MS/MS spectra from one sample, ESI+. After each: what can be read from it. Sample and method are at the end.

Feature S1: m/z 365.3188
strong (>30%): 365.3193 [C27H41+ precursor]
medium (5-30%): 81.0701 [C6H9+] 157.1005 [C12H13+] 183.1161 [C14H15+] 197.1317 [C15H17+] 211.1473 [C16H19+]
weak (<5%): 83.0857 [C6H11+] 95.0855 [C7H11+] 97.1012 [C7H13+] 105.0698 [C8H9+] 107.0853 [C8H11+] 131.0849 [C10H11+] 143.0847 [C11H11+] 145.1006 [C11H13+] 155.0850 [C12H11+] 159.1160 [C12H15+] 169.1006 [C13H13+] 171.1161 [C13H15+] 185.1318 [C14H17+] 199.1473 [C15H19+] 225.1629 [C17H21+] 253.1934 [C19H25+]
Interpretation: Best ion formula, uncertain: C27H41+. Likely class: Steroids and steroid derivatives. Estimated probability 0.70. RT 1078 s.

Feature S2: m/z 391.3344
strong (>30%): 157.1005 [C12H13+] 391.3355 [C29H43+ precursor]
medium (5-30%): 81.0701 [C6H9+] 95.0855 [C7H11+] 107.0858 [C8H11+] 109.1008 [C8H13+] 121.1007 [C9H13+] 142.0771 155.0847 [C12H11+] 158.1043 159.1161 [C12H15+] 171.1162 [C13H15+] 183.1162 [C14H15+] 197.1313 [C15H17+] 209.1312 [C16H17+] 211.1469 [C16H19+] 389.3197
weak (<5%): 93.0702 [C7H9+] 123.1163 [C9H15+] 143.0845 [C11H11+] 169.1006 [C13H13+] 195.1165 [C15H15+]
Interpretation: Best ion formula, uncertain: C29H43+. A better scan would help confirm this. Estimated probability 0.71. RT 1074 s.

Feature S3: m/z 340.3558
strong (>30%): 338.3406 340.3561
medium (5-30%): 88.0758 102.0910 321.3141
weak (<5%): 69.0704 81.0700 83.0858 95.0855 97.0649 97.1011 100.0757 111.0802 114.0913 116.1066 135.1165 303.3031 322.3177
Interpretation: Ion C22H46NO+, likely [M+H]+ of C22H45NO; structure open. RT 1078 s.

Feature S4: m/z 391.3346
strong (>30%): 391.3349 [C29H43+ precursor]
medium (5-30%): 81.0702 [C6H9+] 95.0856 [C7H11+] 109.1010 [C8H13+] 145.1006 [C11H13+] 155.0849 [C12H11+] 157.1006 [C12H13+] 183.1158 [C14H15+] 197.1315 [C15H17+] 211.1472 [C16H19+] 225.1629 [C17H21+] 253.1940 [C19H25+] 293.2255 [C22H29+]
weak (<5%): 105.0697 [C8H9+] 123.1163 [C9H15+] 137.1320 [C10H17+] 143.0850 [C11H11+] 169.1004 [C13H13+] 171.1160 [C13H15+] 185.1317 [C14H17+] 199.1470 [C15H19+] 279.2098 [C21H27+]
Interpretation: Best ion formula, uncertain: C29H43+. Likely class: Steroids and steroid derivatives. Estimated probability 0.76. RT 1084 s.

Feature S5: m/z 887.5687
strong (>30%): 591.2609 [C35H35N4O5+] 592.2644 609.2709 [C35H37N4O6+] 887.5685 [C55H75N4O6+ precursor]
medium (5-30%): 531.2395 [C33H31N4O3+] 532.2430 548.2422 [C35H34NO5+] 549.2494 [C33H33N4O4+] 550.2538 559.2346 [C34H31N4O4+] 560.2382 593.2671 608.2642 [C35H36N4O6+•] 610.2747
weak (<5%): 590.2534 [C37H36NO6+] 883.5381 884.5417
Interpretation: Best ion formula, uncertain: C55H75N4O6+. This spectrum alone may not be enough to confirm it. Estimated probability 0.53. RT 1283 s.
Ranked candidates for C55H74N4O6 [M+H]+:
  Bacteriochlorophyll B, CC=C1c2cc3[nH]c4c(c3C)C(=O)C(C(=O)OC)c4c3nc(cc4[nH]c(cc(n2)C1C)c(C(C)=O)c4C)C(C)C3CCC(=O)OCC=C(C)CCCC(C)CCCC(C)CCCC(C)C: 0.08
  C=Cc1c2[nH]c(c1C)C=C1NC(=C3c4[nH]c(c(C)c4C(=O)C3C(=O)OC)C=c3[nH]c(c(C=O)c3CC)=C2)C(CCC(=O)OCC=C(C)CCCC(C)CCCC(C)CCCC(C)C)C1C: 0.03
  none of these: 0.89

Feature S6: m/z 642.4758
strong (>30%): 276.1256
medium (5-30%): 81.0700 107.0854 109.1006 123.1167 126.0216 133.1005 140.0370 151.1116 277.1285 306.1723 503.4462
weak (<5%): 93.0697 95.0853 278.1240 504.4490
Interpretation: Small ions: 133.1005 C10H13+, 123.1167 C9H15+, 109.1006 C8H13+, 107.0854 C8H11+, 81.0700 C6H9+. RT 1072 s.

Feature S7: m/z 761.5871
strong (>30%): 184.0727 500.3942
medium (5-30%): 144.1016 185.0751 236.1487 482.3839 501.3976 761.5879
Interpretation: Best ion formula, uncertain: C42H83NO8P+. The selected precursor is its M+1 isotope peak. Estimated probability 0.76. RT 1209 s.

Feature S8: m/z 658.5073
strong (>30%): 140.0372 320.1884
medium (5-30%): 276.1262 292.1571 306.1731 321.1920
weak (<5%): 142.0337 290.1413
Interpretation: Candidate ion formulas, none certain: C37H72NO6S+ (score 0.39, explains 94%). RT 1298 s.

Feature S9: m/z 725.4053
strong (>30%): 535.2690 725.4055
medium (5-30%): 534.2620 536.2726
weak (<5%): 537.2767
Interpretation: Candidate ion formulas, none certain: C33H61N2O15+ (score 0.13, explains 100%). RT 1096 s.

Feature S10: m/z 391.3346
strong (>30%): 157.1005 [C12H13+] 391.3356 [C29H43+ precursor]
medium (5-30%): 81.0701 [C6H9+] 83.0856 [C6H11+] 95.0851 [C7H11+] 105.0694 [C8H9+] 107.0850 [C8H11+] 109.1009 [C8H13+] 137.1323 [C10H17+] 143.0845 [C11H11+] 155.0851 [C12H11+] 183.1160 [C14H15+] 195.1166 [C15H15+] 197.1310 209.1321 [C16H17+] 211.1474 [C16H19+] 221.1309 223.1478 [C17H19+] 225.1625 [C17H21+] 251.1792 [C19H23+] 293.2260 [C22H29+] 389.3196
Interpretation: Best ion formula, uncertain: C29H43+. A better scan would help confirm this. Estimated probability 0.74. RT 1063 s.

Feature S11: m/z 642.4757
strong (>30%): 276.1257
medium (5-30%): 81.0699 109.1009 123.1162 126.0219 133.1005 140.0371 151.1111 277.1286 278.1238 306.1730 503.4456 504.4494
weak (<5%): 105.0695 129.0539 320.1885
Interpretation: Small ions: 133.1005 C10H13+, 123.1162 C9H15+, 109.1009 C8H13+, 81.0699 C6H9+. RT 1073 s.

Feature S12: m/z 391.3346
strong (>30%): 157.1008 [C12H13+] 391.3352 [C29H43+ precursor]
medium (5-30%): 81.0701 [C6H9+] 95.0854 [C7H11+] 109.1010 [C8H13+] 142.0776 [C11H10+•] 155.0847 [C12H11+] 158.1043 159.1164 [C12H15+] 171.1165 [C13H15+] 183.1161 [C14H15+] 195.1164 [C15H15+] 197.1312 [C15H17+] 211.1474 [C16H19+] 225.1633 [C17H21+] 293.2265 [C22H29+] 389.3194
weak (<5%): 107.0847 [C8H11+] 123.1169 [C9H15+] 145.1006 [C11H13+] 209.1311 [C16H17+] 253.1940 [C19H25+]
Interpretation: Best ion formula, uncertain: C29H43+. A better scan would help confirm this. Estimated probability 0.68. RT 1073 s.

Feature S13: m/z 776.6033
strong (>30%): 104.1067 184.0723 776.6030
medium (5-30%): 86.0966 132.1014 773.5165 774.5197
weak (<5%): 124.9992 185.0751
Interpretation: Small ions: 104.1067 C5H14NO+, 86.0966 C5H12N+. Often a marker: 104.1067 (choline); isomers are possible. RT 1100 s.

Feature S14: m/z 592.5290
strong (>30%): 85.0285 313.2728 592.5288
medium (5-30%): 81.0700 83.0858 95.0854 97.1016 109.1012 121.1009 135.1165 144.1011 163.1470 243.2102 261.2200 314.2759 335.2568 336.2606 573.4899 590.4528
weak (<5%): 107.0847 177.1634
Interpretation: Candidate ion formulas, none certain: C37H70NO4+ (score 0.75, explains 78%). Under C37H70NO4+: fragment formulas: 335.2568 C21H35O3+, 313.2728 C19H37O3+, 261.2200 C18H29O+, 243.2102 C18H27+, 177.1634 C13H21+, 135.1165 C10H15+, 121.1009 C9H13+, 109.1012 C8H13+, 107.0847 C8H11+, 97.1016 C7H13+, 95.0854 C7H11+, 85.0285 C4H5O2+, 83.0858 C6H11+, 81.0700 C6H9+. RT 1092 s.

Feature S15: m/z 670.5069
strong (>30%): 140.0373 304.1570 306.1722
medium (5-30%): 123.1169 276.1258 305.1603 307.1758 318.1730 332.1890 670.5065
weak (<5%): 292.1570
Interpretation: Candidate ion formulas, none certain: C38H72NO6S+ (score 0.45, explains 95%). Small ions: 123.1169 C9H15+. RT 1295 s.

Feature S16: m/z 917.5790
strong (>30%): 551.2645 [C33H35N4O4+] 552.2698 [C30H38N3O7+] 917.5772 [C56H77N4O7+ precursor]
medium (5-30%): 553.2748 579.2599 [C34H35N4O5+] 639.2806 [C36H39N4O7+] 640.2845 830.5707
weak (<5%): 607.2547 [C35H35N4O6+] 831.5731
Interpretation: Best ion formula, uncertain: C56H77N4O7+. Estimated probability 0.68. RT 1265 s.
Ranked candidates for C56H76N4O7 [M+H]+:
  C=Cc1c(C)c2cc3nc(c4c5nc(cc6[nH]c(cc1[nH]2)c(C)c6CC)C(C)=C5C(=O)OC4(OC)C(=O)OC)C(CCC(=O)OCC=C(C)CCCC(C)CCCC(C)CCCC(C)C)C3C: 0.09
  C=Cc1c2[nH]c(c1C)C=C1N=C(C(=C(O)C(=O)OC)C3=NC(=CC4=NC(=C2)C(C)=C4CC)C(C)=C3C(=O)OC)C(CCC(=O)OCC=C(C)CCCC(C)CCCC(C)CCCC(C)C)C1C: 0.06
  none of these: 0.85

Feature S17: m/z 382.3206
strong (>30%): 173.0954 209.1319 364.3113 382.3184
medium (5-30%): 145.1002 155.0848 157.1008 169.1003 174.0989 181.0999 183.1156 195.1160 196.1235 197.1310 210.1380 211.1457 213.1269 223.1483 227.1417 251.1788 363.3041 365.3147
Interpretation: Precursor loses H2O to 364.3113. Small ions: 169.1003 C13H13+, 157.1008 C12H13+, 155.0848 C12H11+, 145.1002 C11H13+. RT 1073 s.

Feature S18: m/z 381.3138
strong (>30%): 173.0952 [C12H13O+] 381.3152 [C27H41O+ precursor]
medium (5-30%): 145.1003 [C11H13+] 155.0848 [C12H11+] 159.1160 [C12H15+] 174.0983 340.3568 379.3321
weak (<5%): 209.1314 [C16H17+] 341.3612
Interpretation: Best ion formula, uncertain: C27H41O+. Estimated probability 0.60. RT 1076 s.
Ranked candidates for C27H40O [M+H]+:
  CC(C)CCCC(C)C1CCC2C3=C(CCC21C)C1(C)CCC(=O)C=C1C=C3 (in silico): 0.14
  none of these: 0.86

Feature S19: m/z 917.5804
strong (>30%): 551.2651 [C33H35N4O4+] 552.2701 [C30H38N3O7+] 917.5781 [C56H77N4O7+ precursor]
medium (5-30%): 553.2739 607.2549 [C35H35N4O6+] 639.2807 [C36H39N4O7+] 640.2855 830.5693
weak (<5%): 579.2604 [C34H35N4O5+]
Interpretation: Best ion formula, uncertain: C56H77N4O7+. Estimated probability 0.68. RT 1263 s.
Ranked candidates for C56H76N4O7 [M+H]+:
  C=Cc1c(C)c2cc3nc(c4c5nc(cc6[nH]c(cc1[nH]2)c(C)c6CC)C(C)=C5C(=O)OC4(OC)C(=O)OC)C(CCC(=O)OCC=C(C)CCCC(C)CCCC(C)CCCC(C)C)C3C: 0.09
  C=Cc1c2[nH]c(c1C)C=C1N=C(C(=C(O)C(=O)OC)C3=NC(=CC4=NC(=C2)C(C)=C4CC)C(C)=C3C(=O)OC)C(CCC(=O)OCC=C(C)CCCC(C)CCCC(C)CCCC(C)C)C1C: 0.06
  none of these: 0.85

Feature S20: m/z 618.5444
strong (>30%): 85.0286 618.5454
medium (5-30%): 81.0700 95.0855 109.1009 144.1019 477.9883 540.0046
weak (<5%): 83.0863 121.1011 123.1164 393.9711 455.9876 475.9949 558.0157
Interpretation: Candidate ion formulas, none certain: C39H72NO4+ (score 0.57, explains 64%). Under C39H72NO4+: fragment formulas: 123.1164 C9H15+, 121.1011 C9H13+, 109.1009 C8H13+, 95.0855 C7H11+, 85.0286 C4H5O2+, 83.0863 C6H11+, 81.0700 C6H9+. RT 1095 s.

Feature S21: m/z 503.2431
strong (>30%): 503.2436 [C32H31N4O2+ precursor]
medium (5-30%): 474.2032 [C30H26N4O2+•] 475.2497 [C31H31N4O+] 488.2213 [C31H28N4O2+•]
weak (<5%): 476.2536
Interpretation: Best ion formula, uncertain: C32H31N4O2+. Estimated probability 0.65. RT 1105 s.

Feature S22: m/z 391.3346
strong (>30%): 391.3352 [C29H43+ precursor]
medium (5-30%): 81.0700 [C6H9+] 95.0854 [C7H11+] 109.1010 [C8H13+] 143.0849 [C11H11+] 145.1007 [C11H13+] 155.0848 [C12H11+] 157.1005 [C12H13+] 183.1160 [C14H15+] 197.1316 [C15H17+] 211.1471 [C16H19+] 225.1629 [C17H21+] 253.1940 [C19H25+] 293.2254 [C22H29+]
weak (<5%): 105.0697 [C8H9+] 123.1165 [C9H15+] 137.1319 [C10H17+] 169.1003 [C13H13+] 171.1160 [C13H15+] 185.1316 [C14H17+] 199.1470 [C15H19+] 279.2101 [C21H27+]
Interpretation: Best ion formula, uncertain: C29H43+. Likely class: Steroids and steroid derivatives. Estimated probability 0.76. RT 1083 s.

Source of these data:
Organism or sample type: Lamellodysidea (sponge)
Preparation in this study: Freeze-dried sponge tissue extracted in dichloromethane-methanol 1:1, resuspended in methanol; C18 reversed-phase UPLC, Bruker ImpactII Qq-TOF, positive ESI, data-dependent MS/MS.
Sample: material: frozen sponge tissue; extract: dichloromethane-methanol (1:1); method: C18 reversed phase, positive ESI, Bruker ImpactII Qq-TOF; setting: Solomon Islands
Title: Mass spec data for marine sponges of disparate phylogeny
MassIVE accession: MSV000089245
